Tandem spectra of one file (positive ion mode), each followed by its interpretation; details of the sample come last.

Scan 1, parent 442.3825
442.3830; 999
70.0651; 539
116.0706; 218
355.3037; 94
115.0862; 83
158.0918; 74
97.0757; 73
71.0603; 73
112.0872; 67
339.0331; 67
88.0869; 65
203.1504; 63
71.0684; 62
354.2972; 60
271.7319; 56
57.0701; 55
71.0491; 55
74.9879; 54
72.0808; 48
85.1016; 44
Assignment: By mass alone: 158.0918 C6H12N3O2+, 116.0706 C5H10NO2+, 115.0862 C5H11N2O+, 112.0872 C5H10N3+, 97.0757 C5H9N2+, 88.0869 C3H10N3+, 85.1016 C6H13+, 72.0808 C4H10N+, 71.0603 C3H7N2+, 71.0491 C4H7O+, 70.0651 C4H8N+, 57.0701 C4H9+. Commonly read as 70.0651 (proline immonium), though other structures fit. Eluted at 7.0 min.

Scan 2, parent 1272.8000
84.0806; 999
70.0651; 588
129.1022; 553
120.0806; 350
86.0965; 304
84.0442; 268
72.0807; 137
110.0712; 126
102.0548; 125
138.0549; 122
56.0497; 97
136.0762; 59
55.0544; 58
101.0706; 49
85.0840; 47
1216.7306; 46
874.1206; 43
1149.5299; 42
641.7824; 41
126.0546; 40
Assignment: By mass alone: 138.0549 C7H8NO2+, 136.0762 C8H10NO+, 129.1022 C6H13N2O+, 120.0806 C8H10N+, 110.0712 C5H8N3+, 102.0548 C4H8NO2+, 86.0965 C5H12N+, 84.0806 C5H10N+, 84.0442 C4H6NO+, 72.0807 C4H10N+, 70.0651 C4H8N+, 56.0497 C3H6N+, 55.0544 C4H7+. Commonly read as 120.0806 (phenylalanine immonium), 86.0965 (leucine or isoleucine immonium), 84.0806 (lysine or pipecolate immonium), though other structures fit. Eluted at 5.3 min.

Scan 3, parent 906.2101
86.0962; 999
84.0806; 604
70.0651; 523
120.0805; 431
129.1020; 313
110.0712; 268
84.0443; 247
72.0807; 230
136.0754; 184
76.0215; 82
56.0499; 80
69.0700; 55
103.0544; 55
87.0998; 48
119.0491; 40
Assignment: By mass alone: 136.0754 C8H10NO+, 129.1020 C6H13N2O+, 120.0805 C8H10N+, 110.0712 C5H8N3+, 103.0544 C8H7+, 86.0962 C5H12N+, 84.0806 C5H10N+, 84.0443 C4H6NO+, 72.0807 C4H10N+, 70.0651 C4H8N+, 69.0700 C5H9+, 56.0499 C3H6N+. Commonly read as 136.0754 (tyrosine immonium), 120.0805 (phenylalanine immonium), 110.0712 (histidine immonium), though other structures fit. Eluted at 5.7 min.

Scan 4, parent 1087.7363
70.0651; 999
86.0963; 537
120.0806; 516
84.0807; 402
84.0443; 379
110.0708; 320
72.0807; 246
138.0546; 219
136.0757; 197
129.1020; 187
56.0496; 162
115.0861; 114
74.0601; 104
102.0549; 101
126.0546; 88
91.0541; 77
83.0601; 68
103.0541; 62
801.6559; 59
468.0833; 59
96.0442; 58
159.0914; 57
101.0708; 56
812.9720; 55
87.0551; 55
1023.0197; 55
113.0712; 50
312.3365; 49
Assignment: By mass alone: 159.0914 C10H11N2+, 138.0546 C7H8NO2+, 136.0757 C8H10NO+, 129.1020 C6H13N2O+, 126.0546 C6H8NO2+, 120.0806 C8H10N+, 115.0861 C5H11N2O+, 113.0712 C5H9N2O+, 110.0708 C5H8N3+, 103.0541 C8H7+, 102.0549 C4H8NO2+, 101.0708 C4H9N2O+, 96.0442 C5H6NO+, 91.0541 C7H7+, 87.0551 C3H7N2O+, 86.0963 C5H12N+, 84.0807 C5H10N+, 84.0443 C4H6NO+, 83.0601 C4H7N2+, 74.0601 C3H8NO+, 72.0807 C4H10N+, 70.0651 C4H8N+, 56.0496 C3H6N+. Commonly read as 136.0757 (tyrosine immonium), 120.0806 (phenylalanine immonium), 110.0708 (histidine immonium), though other structures fit. Eluted at 5.4 min.

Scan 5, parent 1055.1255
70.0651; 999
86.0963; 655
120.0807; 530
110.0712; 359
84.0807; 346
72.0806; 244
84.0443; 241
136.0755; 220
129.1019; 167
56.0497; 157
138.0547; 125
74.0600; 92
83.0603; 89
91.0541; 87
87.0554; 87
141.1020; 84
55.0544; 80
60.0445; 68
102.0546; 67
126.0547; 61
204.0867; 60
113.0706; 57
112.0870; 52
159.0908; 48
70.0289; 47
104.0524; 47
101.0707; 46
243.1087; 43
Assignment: By mass alone: 141.1020 C7H13N2O+, 138.0547 C7H8NO2+, 136.0755 C8H10NO+, 129.1019 C6H13N2O+, 126.0547 C6H8NO2+, 120.0807 C8H10N+, 113.0706 C5H9N2O+, 112.0870 C5H10N3+, 110.0712 C5H8N3+, 102.0546 C4H8NO2+, 91.0541 C7H7+, 87.0554 C3H7N2O+, 86.0963 C5H12N+, 84.0807 C5H10N+, 84.0443 C4H6NO+, 83.0603 C4H7N2+, 74.0600 C3H8NO+, 72.0806 C4H10N+, 70.0651 C4H8N+, 60.0445 C2H6NO+, 56.0497 C3H6N+, 55.0544 C4H7+. Commonly read as 136.0755 (tyrosine immonium), 120.0807 (phenylalanine immonium), 110.0712 (histidine immonium), though other structures fit. Eluted at 5.4 min.

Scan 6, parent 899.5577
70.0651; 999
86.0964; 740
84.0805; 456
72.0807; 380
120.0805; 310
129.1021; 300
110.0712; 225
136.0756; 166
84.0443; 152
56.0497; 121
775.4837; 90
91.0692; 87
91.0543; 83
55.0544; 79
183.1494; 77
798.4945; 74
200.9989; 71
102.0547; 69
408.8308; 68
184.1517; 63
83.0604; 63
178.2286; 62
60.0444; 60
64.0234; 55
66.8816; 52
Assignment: By mass alone: 136.0756 C8H10NO+, 129.1021 C6H13N2O+, 120.0805 C8H10N+, 110.0712 C5H8N3+, 102.0547 C4H8NO2+, 91.0543 C7H7+, 86.0964 C5H12N+, 84.0805 C5H10N+, 84.0443 C4H6NO+, 83.0604 C4H7N2+, 72.0807 C4H10N+, 70.0651 C4H8N+, 60.0444 C2H6NO+, 56.0497 C3H6N+, 55.0544 C4H7+. Commonly read as 136.0756 (tyrosine immonium), 120.0805 (phenylalanine immonium), 110.0712 (histidine immonium), though other structures fit. Eluted at 5.6 min.

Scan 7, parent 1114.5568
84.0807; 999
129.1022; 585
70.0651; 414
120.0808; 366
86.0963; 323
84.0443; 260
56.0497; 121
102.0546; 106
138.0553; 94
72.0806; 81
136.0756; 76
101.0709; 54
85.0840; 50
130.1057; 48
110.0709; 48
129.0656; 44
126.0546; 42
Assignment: By mass alone: 138.0553 C7H8NO2+, 136.0756 C8H10NO+, 129.1022 C6H13N2O+, 120.0808 C8H10N+, 102.0546 C4H8NO2+, 101.0709 C4H9N2O+, 86.0963 C5H12N+, 84.0807 C5H10N+, 84.0443 C4H6NO+, 72.0806 C4H10N+, 70.0651 C4H8N+, 56.0497 C3H6N+. Commonly read as 120.0808 (phenylalanine immonium), 86.0963 (leucine or isoleucine immonium), 84.0807 (lysine or pipecolate immonium), though other structures fit. Eluted at 5.3 min.

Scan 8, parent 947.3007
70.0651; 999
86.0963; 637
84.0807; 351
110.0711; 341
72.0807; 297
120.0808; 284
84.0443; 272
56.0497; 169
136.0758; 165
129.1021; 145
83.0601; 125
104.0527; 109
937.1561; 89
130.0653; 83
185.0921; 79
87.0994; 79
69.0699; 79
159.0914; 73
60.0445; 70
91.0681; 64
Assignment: By mass alone: 159.0914 C10H11N2+, 136.0758 C8H10NO+, 130.0653 C9H8N+, 129.1021 C6H13N2O+, 120.0808 C8H10N+, 110.0711 C5H8N3+, 86.0963 C5H12N+, 84.0807 C5H10N+, 84.0443 C4H6NO+, 83.0601 C4H7N2+, 72.0807 C4H10N+, 70.0651 C4H8N+, 69.0699 C5H9+, 60.0445 C2H6NO+, 56.0497 C3H6N+. Commonly read as 136.0758 (tyrosine immonium), 120.0808 (phenylalanine immonium), 110.0711 (histidine immonium), though other structures fit. Eluted at 5.6 min.

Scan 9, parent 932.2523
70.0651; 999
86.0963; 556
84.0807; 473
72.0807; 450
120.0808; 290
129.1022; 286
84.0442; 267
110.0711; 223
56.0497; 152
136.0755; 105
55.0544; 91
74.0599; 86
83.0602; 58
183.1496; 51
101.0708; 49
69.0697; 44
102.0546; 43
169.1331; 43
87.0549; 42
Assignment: By mass alone: 136.0755 C8H10NO+, 129.1022 C6H13N2O+, 120.0808 C8H10N+, 110.0711 C5H8N3+, 86.0963 C5H12N+, 84.0807 C5H10N+, 84.0442 C4H6NO+, 83.0602 C4H7N2+, 74.0599 C3H8NO+, 72.0807 C4H10N+, 70.0651 C4H8N+, 56.0497 C3H6N+, 55.0544 C4H7+. Commonly read as 120.0808 (phenylalanine immonium), 110.0711 (histidine immonium), 86.0963 (leucine or isoleucine immonium), though other structures fit. Eluted at 5.3 min.

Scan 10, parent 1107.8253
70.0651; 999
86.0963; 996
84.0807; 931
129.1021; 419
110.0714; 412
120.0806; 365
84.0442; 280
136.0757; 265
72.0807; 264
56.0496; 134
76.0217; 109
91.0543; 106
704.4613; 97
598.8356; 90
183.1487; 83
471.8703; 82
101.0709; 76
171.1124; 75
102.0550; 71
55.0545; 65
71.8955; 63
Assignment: By mass alone: 171.1124 C8H15N2O2+, 136.0757 C8H10NO+, 129.1021 C6H13N2O+, 120.0806 C8H10N+, 110.0714 C5H8N3+, 102.0550 C4H8NO2+, 101.0709 C4H9N2O+, 91.0543 C7H7+, 86.0963 C5H12N+, 84.0807 C5H10N+, 84.0442 C4H6NO+, 72.0807 C4H10N+, 70.0651 C4H8N+, 56.0496 C3H6N+, 55.0545 C4H7+. Commonly read as 136.0757 (tyrosine immonium), 120.0806 (phenylalanine immonium), 110.0714 (histidine immonium), though other structures fit. Eluted at 5.6 min.

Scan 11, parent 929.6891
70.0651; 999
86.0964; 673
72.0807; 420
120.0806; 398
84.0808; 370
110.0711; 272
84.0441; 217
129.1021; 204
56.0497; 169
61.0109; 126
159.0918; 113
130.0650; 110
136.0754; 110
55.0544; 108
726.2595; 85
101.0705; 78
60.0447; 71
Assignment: By mass alone: 159.0918 C10H11N2+, 136.0754 C8H10NO+, 130.0650 C9H8N+, 129.1021 C6H13N2O+, 120.0806 C8H10N+, 110.0711 C5H8N3+, 101.0705 C4H9N2O+, 86.0964 C5H12N+, 84.0808 C5H10N+, 84.0441 C4H6NO+, 72.0807 C4H10N+, 70.0651 C4H8N+, 60.0447 C2H6NO+, 56.0497 C3H6N+, 55.0544 C4H7+. Commonly read as 120.0806 (phenylalanine immonium), 110.0711 (histidine immonium), 86.0964 (leucine or isoleucine immonium), though other structures fit. Eluted at 5.5 min.

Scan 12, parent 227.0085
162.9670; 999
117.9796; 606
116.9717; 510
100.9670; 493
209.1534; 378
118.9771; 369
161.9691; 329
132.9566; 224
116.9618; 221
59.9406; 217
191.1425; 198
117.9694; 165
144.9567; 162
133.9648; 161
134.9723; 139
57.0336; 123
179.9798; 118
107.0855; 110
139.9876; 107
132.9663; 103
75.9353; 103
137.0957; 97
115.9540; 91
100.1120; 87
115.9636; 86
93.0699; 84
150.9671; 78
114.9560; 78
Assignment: Reads as inorganic or metal-containing ion. Estimated probability 0.80. Eluted at 6.0 min.

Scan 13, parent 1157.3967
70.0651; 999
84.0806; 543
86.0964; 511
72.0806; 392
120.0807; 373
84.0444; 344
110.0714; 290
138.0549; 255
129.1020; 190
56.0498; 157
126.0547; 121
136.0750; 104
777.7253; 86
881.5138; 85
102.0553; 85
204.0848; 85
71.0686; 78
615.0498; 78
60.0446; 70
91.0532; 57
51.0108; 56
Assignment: By mass alone: 138.0549 C7H8NO2+, 129.1020 C6H13N2O+, 126.0547 C6H8NO2+, 120.0807 C8H10N+, 110.0714 C5H8N3+, 102.0553 C4H8NO2+, 86.0964 C5H12N+, 84.0806 C5H10N+, 84.0444 C4H6NO+, 72.0806 C4H10N+, 70.0651 C4H8N+, 60.0446 C2H6NO+, 56.0498 C3H6N+. Commonly read as 120.0807 (phenylalanine immonium), 110.0714 (histidine immonium), 86.0964 (leucine or isoleucine immonium), though other structures fit. Eluted at 5.4 min.

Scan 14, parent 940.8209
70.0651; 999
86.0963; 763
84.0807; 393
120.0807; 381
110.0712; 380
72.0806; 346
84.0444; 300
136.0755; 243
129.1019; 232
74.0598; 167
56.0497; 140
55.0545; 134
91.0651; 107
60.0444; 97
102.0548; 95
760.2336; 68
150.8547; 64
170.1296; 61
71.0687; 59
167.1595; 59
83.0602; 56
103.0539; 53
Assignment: By mass alone: 136.0755 C8H10NO+, 129.1019 C6H13N2O+, 120.0807 C8H10N+, 110.0712 C5H8N3+, 103.0539 C8H7+, 102.0548 C4H8NO2+, 86.0963 C5H12N+, 84.0807 C5H10N+, 84.0444 C4H6NO+, 83.0602 C4H7N2+, 74.0598 C3H8NO+, 72.0806 C4H10N+, 70.0651 C4H8N+, 60.0444 C2H6NO+, 56.0497 C3H6N+, 55.0545 C4H7+. Commonly read as 136.0755 (tyrosine immonium), 120.0807 (phenylalanine immonium), 110.0712 (histidine immonium), though other structures fit. Eluted at 5.4 min.

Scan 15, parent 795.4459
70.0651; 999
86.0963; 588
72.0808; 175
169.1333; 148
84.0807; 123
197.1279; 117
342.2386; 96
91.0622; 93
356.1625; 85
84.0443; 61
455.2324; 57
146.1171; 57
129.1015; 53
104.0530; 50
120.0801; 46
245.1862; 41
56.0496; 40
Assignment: By mass alone: 169.1333 C9H17N2O+, 146.1171 C7H16NO2+, 86.0963 C5H12N+, 84.0807 C5H10N+, 84.0443 C4H6NO+, 72.0808 C4H10N+, 70.0651 C4H8N+. Commonly read as 86.0963 (leucine or isoleucine immonium), 70.0651 (proline immonium), though other structures fit. Eluted at 5.5 min.

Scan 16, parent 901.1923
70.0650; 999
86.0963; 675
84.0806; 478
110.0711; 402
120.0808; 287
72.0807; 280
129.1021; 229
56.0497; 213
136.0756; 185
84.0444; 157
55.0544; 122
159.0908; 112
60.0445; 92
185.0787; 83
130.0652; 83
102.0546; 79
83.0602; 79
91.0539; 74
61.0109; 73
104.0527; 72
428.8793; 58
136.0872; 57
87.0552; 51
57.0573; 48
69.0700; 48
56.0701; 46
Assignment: By mass alone: 136.0756 C8H10NO+, 130.0652 C9H8N+, 129.1021 C6H13N2O+, 120.0808 C8H10N+, 110.0711 C5H8N3+, 102.0546 C4H8NO2+, 91.0539 C7H7+, 87.0552 C3H7N2O+, 86.0963 C5H12N+, 84.0806 C5H10N+, 84.0444 C4H6NO+, 83.0602 C4H7N2+, 72.0807 C4H10N+, 70.0650 C4H8N+, 60.0445 C2H6NO+, 56.0497 C3H6N+, 55.0544 C4H7+. Commonly read as 136.0756 (tyrosine immonium), 120.0808 (phenylalanine immonium), 110.0711 (histidine immonium), though other structures fit. Eluted at 5.6 min.

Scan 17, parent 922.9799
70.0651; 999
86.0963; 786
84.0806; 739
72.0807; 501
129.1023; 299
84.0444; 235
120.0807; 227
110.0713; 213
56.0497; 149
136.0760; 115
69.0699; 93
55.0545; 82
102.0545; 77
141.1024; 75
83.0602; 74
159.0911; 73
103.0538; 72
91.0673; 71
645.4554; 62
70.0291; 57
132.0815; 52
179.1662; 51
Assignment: By mass alone: 159.0911 C10H11N2+, 141.1024 C7H13N2O+, 136.0760 C8H10NO+, 129.1023 C6H13N2O+, 120.0807 C8H10N+, 110.0713 C5H8N3+, 103.0538 C8H7+, 102.0545 C4H8NO2+, 86.0963 C5H12N+, 84.0806 C5H10N+, 84.0444 C4H6NO+, 83.0602 C4H7N2+, 72.0807 C4H10N+, 70.0651 C4H8N+, 70.0291 C3H4NO+, 69.0699 C5H9+, 56.0497 C3H6N+, 55.0545 C4H7+. Commonly read as 120.0807 (phenylalanine immonium), 110.0713 (histidine immonium), 86.0963 (leucine or isoleucine immonium), though other structures fit. Eluted at 5.6 min.

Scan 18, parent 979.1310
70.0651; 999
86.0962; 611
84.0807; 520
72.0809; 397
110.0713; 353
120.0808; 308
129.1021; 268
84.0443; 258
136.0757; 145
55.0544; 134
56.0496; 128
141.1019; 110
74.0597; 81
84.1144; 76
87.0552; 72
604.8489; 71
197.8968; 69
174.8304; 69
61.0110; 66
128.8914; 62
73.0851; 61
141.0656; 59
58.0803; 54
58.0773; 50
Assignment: By mass alone: 141.1019 C7H13N2O+, 141.0656 C6H9N2O2+, 136.0757 C8H10NO+, 129.1021 C6H13N2O+, 120.0808 C8H10N+, 110.0713 C5H8N3+, 87.0552 C3H7N2O+, 86.0962 C5H12N+, 84.0807 C5H10N+, 84.0443 C4H6NO+, 74.0597 C3H8NO+, 72.0809 C4H10N+, 70.0651 C4H8N+, 56.0496 C3H6N+, 55.0544 C4H7+. Commonly read as 120.0808 (phenylalanine immonium), 110.0713 (histidine immonium), 86.0962 (leucine or isoleucine immonium), though other structures fit. Eluted at 5.4 min.

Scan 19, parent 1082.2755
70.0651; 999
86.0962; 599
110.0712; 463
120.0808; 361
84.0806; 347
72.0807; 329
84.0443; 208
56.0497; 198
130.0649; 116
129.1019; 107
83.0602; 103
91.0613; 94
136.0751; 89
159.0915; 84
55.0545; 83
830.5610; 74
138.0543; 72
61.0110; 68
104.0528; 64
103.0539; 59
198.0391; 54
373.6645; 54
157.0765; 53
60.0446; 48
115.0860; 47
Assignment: By mass alone: 159.0915 C10H11N2+, 157.0765 C10H9N2+, 130.0649 C9H8N+, 129.1019 C6H13N2O+, 120.0808 C8H10N+, 110.0712 C5H8N3+, 103.0539 C8H7+, 86.0962 C5H12N+, 84.0806 C5H10N+, 84.0443 C4H6NO+, 83.0602 C4H7N2+, 72.0807 C4H10N+, 70.0651 C4H8N+, 56.0497 C3H6N+, 55.0545 C4H7+. Commonly read as 120.0808 (phenylalanine immonium), 110.0712 (histidine immonium), 86.0962 (leucine or isoleucine immonium), though other structures fit. Eluted at 5.6 min.

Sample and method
Organism: Mus musculus
Instrument: Q Exactive
Material: kidney
Extract: 70% methanol
Genotype: Baat knockout
Title: BAAT knockout mouse metabolome
Accession: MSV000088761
